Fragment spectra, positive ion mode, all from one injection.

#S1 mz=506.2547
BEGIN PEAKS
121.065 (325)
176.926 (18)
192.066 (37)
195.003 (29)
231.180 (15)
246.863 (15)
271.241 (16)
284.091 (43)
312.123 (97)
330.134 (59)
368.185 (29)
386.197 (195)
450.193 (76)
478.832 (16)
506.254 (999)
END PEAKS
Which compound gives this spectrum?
Neutral losses: C4H8 to 450.193. Fragments with one fitting formula: 121.065 C8H9O+. Candidate ion formulas, none certain: C30H36NO6+ (75% of fragment height). Retention time: 6.0 min.

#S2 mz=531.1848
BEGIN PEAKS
64.924 (12)
70.042 (12)
195.004 (16)
239.089 (109) <C10H16NaO5+>
315.083 (26) <C15H16NaO6+>
333.095 (53) <C15H18NaO7+>
513.172 (187) <C25H30NaO10+ (H2O lost)>
531.184 (999) <C25H32NaO11+ precursor>
END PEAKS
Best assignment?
C25H32NaO11+; most likely C25H32O11 as [M+Na]+. No structure assigned. Retention time: 6.0 min.
Possible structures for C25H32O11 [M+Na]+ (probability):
CC1CCC(C(COC2OC(COC(=O)C=Cc3ccccc3)C(O)C(O)C2O)C(=O)O)C1C(=O)O, p=12%
something else, p=88%

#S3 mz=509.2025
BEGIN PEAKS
103.055 (27)
109.029 (20)
121.065 (43) <C8H9O+>
131.049 (999) <C9H7O+>
149.060 (145) <C9H9O2+>
199.097 (54) <C10H15O4+>
275.092 (101) <C15H15O5+>
293.102 (118) <C15H17O6+>
328.119 (32)
329.123 (36)
337.270 (63)
469.160 (23)
END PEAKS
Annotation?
Ion formula probably C25H33O11+. Retention time: 6.0 min.

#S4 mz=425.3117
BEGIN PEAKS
57.034 (49) <C3H5O+>
59.050 (999) <C3H7O+>
101.097 (36)
117.091 (463) <C6H13O2+>
121.066 (39)
123.921 (29)
164.129 (32)
175.133 (72) <C9H19O3+>
177.055 (302)
188.056 (30)
188.070 (157)
318.009 (28)
351.133 (81)
END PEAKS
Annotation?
[M+H]+ of C21H44O8, probably PPG (7), CC(O)COC(C)COC(C)COC(C)COC(C)COC(C)COC(C)CO. Likely class: Organooxygen compounds. Retention time: 6.1 min.
Possible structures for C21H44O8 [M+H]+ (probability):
PPG (7), CC(O)COC(C)COC(C)COC(C)COC(C)COC(C)COC(C)CO, p=71%
something else, p=29%

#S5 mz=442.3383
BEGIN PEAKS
57.034 (79) <C3H5O+>
59.050 (999) <C3H7O+>
99.081 (34)
101.096 (26)
115.076 (25)
117.091 (679) <C6H13O2+>
175.133 (250) <C9H19O3+>
233.175 (71) <C12H25O4+>
251.185 (36)
425.311 (53) <C21H45O8+ (NH3 lost)>
END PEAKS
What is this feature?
[M+NH4]+ of C21H44O8, probably PPG (7), CC(O)COC(C)COC(C)COC(C)COC(C)COC(C)COC(C)CO. Retention time: 6.2 min.
Possible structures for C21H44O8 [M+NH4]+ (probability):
PPG (7), CC(O)COC(C)COC(C)COC(C)COC(C)COC(C)COC(C)CO, p=86%
CC(O)COCC(C)OCC(C)OCC(C)OCC(C)OCC(C)OCC(C)O, p=3%
something else, p=11%

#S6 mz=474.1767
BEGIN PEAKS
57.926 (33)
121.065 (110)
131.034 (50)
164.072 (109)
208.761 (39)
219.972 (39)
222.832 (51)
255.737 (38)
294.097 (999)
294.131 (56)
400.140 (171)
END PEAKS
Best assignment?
Candidate ion formulas, none certain: C24H28NO9+ (68% of fragment height). If C24H28NO9+: main product ions: 400.140 C21H22NO7+, 294.097 C14H16NO6+, 164.072 C9H10NO2+, 131.034 C5H7O4+, 121.065 C8H9O+. Retention time: 6.2 min.

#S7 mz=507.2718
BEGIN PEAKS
67.055 (58) <C5H7+>
67.923 (36)
81.070 (92) <C6H9+>
83.086 (47) <C6H11+>
93.070 (33)
95.086 (145) <C7H11+>
98.984 (47) <H4O4P+>
105.070 (60) <C8H9+>
107.086 (67) <C8H11+>
109.101 (84) <C8H13+>
119.086 (47) <C9H11+>
121.064 (45) <C8H9O+>
121.102 (74) <C9H13+>
131.049 (87) <C9H7O+>
131.086 (43) <C10H11+>
133.101 (53) <C10H13+>
135.117 (67) <C10H15+>
147.117 (70) <C11H15+>
149.132 (45) <C11H17+>
155.011 (155) <C3H8O5P+>
159.116 (55) <C12H15+>
173.021 (64) <C3H10O6P+>
173.131 (46)
176.993 (49)
195.003 (238)
225.218 (47)
243.210 (61) <C18H27+>
247.058 (51) <C6H16O8P+>
250.946 (35)
261.222 (128) <C18H29O+>
264.123 (228)
313.274 (108) <C19H37O3+>
317.248 (84) <C21H33O2+>
335.258 (999) <C21H35O3+>
507.268 (124) <C24H44O9P+ precursor>
END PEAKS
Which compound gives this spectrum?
Likely the lipid LPG 18:3 (C24H43O9P, [M+H]+). Retention time: 6.4 min.

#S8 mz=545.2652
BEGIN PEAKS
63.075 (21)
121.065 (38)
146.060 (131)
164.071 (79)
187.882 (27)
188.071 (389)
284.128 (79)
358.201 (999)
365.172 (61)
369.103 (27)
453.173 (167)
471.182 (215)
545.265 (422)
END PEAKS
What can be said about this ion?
Candidate ion formulas, none certain: C32H37N2O6+ (80% of fragment height). Retention time: 6.4 min.

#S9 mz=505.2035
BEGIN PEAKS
121.065 (35)
143.047 (999) <C8H8NaO+>
144.050 (430)
195.003 (327)
302.138 (179)
303.142 (264) <C12H24NaO7+>
311.257 (86)
324.120 (126) <C16H20O7+•>
325.085 (23)
325.124 (199)
473.177 (25)
END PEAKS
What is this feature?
C24H34NaO10+; most likely C24H34O10 as [M+Na]+. No structure assigned. This scan alone may not settle the call. Retention time: 6.5 min.

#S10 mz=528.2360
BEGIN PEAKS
143.047 (999) <C8H8NaO+>
155.885 (32)
264.134 (42)
314.939 (40)
320.198 (683) <C20H27NNaO+>
346.179 (37)
380.183 (547) <C21H27NNaO4+>
484.247 (124) <C29H35NNaO4+ (CO2 lost)>
END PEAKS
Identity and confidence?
C30H35NNaO6+; most likely C30H35NO6 as [M+Na]+. No structure assigned. Another ion of the same compound would help confirm this. Retention time: 6.5 min.

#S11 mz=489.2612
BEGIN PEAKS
57.035 (39)
67.055 (84) <C5H7+>
69.071 (51) <C5H9+>
81.070 (130) <C6H9+>
91.055 (53) <C7H7+>
93.070 (53) <C7H9+>
95.086 (160) <C7H11+>
98.985 (76) <H4O4P+>
105.071 (52) <C8H9+>
107.086 (73) <C8H11+>
108.108 (36)
109.101 (129) <C8H13+>
119.086 (75) <C9H11+>
121.101 (87) <C9H13+>
123.117 (83) <C9H15+>
131.085 (68) <C10H11+>
133.101 (61) <C10H13+>
135.117 (162) <C10H15+>
137.133 (57) <C10H17+>
145.101 (48) <C11H13+>
147.116 (110) <C11H15+>
149.132 (78) <C11H17+>
155.010 (595) <C3H8O5P+>
161.132 (52) <C12H17+>
163.149 (78) <C12H19+>
173.132 (75) <C13H17+>
201.164 (36)
211.036 (80) <C6H12O6P+>
229.047 (79) <C6H14O7P+>
243.211 (204) <C18H27+>
248.296 (41)
261.221 (346) <C18H29O+>
317.248 (102) <C21H33O2+>
335.258 (999) <C21H35O3+>
405.282 (40)
471.251 (113) <C24H40O7P+ (H2O lost)>
END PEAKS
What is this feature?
Ion formula probably C24H42O8P+. Retention time: 6.6 min.

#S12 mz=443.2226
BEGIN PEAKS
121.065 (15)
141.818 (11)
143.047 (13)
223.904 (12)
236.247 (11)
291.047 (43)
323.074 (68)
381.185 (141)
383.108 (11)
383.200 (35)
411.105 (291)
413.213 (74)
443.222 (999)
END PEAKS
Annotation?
The ion is C16H32N6NaO7+. This scan alone may not settle the call. Retention time: 6.6 min.

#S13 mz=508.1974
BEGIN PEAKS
119.050 (23)
121.065 (86) <C8H9O+>
123.044 (45) <C7H7O2+>
147.044 (45) <C9H7O2+>
164.071 (346) <C9H10NO2+>
165.055 (175) <C9H9O3+>
270.112 (29)
328.118 (999) <C18H18NO5+>
434.160 (160) <C25H24NO6+ (C3H6O2 lost)>
END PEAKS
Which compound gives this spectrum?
Ion formula probably C28H30NO8+. This scan alone may not settle the call. Retention time: 6.7 min.

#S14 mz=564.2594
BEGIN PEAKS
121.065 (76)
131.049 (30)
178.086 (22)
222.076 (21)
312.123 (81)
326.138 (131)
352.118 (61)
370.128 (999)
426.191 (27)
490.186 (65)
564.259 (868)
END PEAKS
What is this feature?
Candidate ion formulas, none certain: C32H38NO8+ (97% of fragment height). If C32H38NO8+: fragments: 490.186 C28H28NO7+, 370.128 C20H20NO6+, 352.118 C20H18NO5+, 326.138 C19H20NO4+, 312.123 C18H18NO4+, 121.065 C8H9O+. Retention time: 6.7 min.

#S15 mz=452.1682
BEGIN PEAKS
109.026 (999) <C4H6NaO2+>
250.107 (124) <C13H16NO4+>
272.089 (621) <C13H15NNaO4+>
374.012 (24)
END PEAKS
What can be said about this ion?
Ion formula probably C23H27NNaO7+. Likely class: Benzene and substituted derivatives. Another ion of the same compound would help confirm this. Retention time: 6.8 min.

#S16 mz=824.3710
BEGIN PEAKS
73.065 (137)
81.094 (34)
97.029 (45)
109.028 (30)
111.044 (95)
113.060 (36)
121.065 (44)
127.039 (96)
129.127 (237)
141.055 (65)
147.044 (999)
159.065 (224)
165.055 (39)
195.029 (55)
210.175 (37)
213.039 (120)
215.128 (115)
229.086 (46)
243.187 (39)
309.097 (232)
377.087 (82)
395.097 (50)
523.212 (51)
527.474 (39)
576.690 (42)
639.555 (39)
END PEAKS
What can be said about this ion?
Fragments with one fitting formula: 159.065 C7H11O4+, 141.055 C7H9O3+, 129.127 C8H17O+, 127.039 C6H7O3+, 111.044 C6H7O2+, 73.065 C4H9O+. Retention time: 6.9 min.

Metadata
Sample origin: Osmanthus fragrans
Instrument: Orbitrap Fusion
Material: leaf
Setting: botanical garden, adult live plants
Data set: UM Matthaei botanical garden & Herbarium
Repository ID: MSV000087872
